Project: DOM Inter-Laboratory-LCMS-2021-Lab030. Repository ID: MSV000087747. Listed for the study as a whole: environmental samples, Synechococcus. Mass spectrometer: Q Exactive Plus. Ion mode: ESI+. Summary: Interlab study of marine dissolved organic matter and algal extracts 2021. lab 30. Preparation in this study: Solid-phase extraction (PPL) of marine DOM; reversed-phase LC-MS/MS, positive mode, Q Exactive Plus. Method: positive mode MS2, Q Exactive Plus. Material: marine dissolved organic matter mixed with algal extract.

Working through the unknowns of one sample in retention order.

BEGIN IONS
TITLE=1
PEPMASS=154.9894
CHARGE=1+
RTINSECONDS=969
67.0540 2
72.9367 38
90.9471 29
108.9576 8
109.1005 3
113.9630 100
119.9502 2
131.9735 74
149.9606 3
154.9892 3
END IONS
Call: Reads as inorganic or metal-containing ion. (p = 0.80)

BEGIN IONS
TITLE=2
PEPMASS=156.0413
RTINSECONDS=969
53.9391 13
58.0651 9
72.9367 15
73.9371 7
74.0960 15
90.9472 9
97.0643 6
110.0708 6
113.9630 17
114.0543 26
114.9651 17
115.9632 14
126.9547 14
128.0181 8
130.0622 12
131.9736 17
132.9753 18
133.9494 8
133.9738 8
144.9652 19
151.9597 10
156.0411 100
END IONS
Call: Mass differences fit H3PO4 to 58.0651. Low-mass fragments fit 58.0651 C3H8N+.

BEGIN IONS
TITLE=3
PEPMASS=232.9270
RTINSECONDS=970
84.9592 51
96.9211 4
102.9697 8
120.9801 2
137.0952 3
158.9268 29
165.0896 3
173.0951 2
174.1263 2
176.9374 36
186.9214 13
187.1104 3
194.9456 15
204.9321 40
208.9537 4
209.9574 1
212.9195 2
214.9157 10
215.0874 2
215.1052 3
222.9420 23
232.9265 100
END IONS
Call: Reads as inorganic or metal-containing ion. (p = 0.80)
